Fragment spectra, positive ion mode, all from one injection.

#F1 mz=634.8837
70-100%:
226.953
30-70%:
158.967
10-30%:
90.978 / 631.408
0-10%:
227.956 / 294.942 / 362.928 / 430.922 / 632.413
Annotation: Likely inorganic or metal-containing ion. Confidence 0.80. Retention 11.6 min.

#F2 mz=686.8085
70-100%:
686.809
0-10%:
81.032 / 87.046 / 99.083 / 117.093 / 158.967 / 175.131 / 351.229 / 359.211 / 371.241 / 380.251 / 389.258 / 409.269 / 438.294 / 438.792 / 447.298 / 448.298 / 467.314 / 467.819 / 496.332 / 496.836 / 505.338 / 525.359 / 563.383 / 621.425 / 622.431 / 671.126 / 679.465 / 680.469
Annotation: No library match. No confident formula. By mass alone: 117.093 C6H13O2+, 87.046 C4H7O2+. Retention 11.7 min.

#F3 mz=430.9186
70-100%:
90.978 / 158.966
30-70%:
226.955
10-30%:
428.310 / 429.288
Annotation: Probably not a sample metabolite as such: salt cluster ion, C6H6O12Na7+. Confidence 0.84. Retention 11.8 min.

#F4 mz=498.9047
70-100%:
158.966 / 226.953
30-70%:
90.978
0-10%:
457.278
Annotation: Probably not a sample metabolite as such: salt cluster ion, C7H3O10F6Na6+. Confidence 0.96. Retention 12.0 min.

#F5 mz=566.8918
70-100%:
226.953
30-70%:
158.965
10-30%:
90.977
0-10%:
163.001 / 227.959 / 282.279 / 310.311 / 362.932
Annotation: Likely inorganic or metal-containing ion. Confidence 0.80. Retention 12.1 min.

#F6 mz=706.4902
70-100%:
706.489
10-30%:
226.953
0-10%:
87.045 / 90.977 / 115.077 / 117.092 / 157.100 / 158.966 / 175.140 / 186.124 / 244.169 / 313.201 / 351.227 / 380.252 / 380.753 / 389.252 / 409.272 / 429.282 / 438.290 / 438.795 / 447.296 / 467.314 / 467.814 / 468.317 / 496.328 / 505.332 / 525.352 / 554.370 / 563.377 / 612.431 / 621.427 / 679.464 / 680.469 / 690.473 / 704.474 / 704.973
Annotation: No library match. No confident formula. By mass alone: 117.092 C6H13O2+, 115.077 C6H11O2+, 87.045 C4H7O2+. Retention 12.1 min.

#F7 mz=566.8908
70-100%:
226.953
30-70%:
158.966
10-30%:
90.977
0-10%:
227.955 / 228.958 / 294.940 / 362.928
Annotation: Likely inorganic or metal-containing ion. Confidence 0.80. Retention 12.2 min.

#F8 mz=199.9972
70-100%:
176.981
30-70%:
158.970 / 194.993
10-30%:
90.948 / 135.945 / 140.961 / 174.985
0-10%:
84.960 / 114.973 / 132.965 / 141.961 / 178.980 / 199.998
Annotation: Likely inorganic or metal-containing ion. Confidence 0.80. Retention 12.4 min.

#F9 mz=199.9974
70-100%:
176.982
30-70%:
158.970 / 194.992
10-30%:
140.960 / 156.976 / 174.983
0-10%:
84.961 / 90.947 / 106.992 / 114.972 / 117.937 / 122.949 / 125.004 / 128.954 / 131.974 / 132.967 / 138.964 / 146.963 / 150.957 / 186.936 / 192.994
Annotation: Likely inorganic or metal-containing ion. Confidence 0.80. Retention 12.4 min.

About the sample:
Sample origin: Mus musculus
Instrument: maXis
Study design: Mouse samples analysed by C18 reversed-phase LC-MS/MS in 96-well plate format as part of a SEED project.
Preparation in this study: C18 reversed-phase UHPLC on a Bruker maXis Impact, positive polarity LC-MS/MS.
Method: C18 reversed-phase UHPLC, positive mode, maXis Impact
Data set: SEED - select analysis files
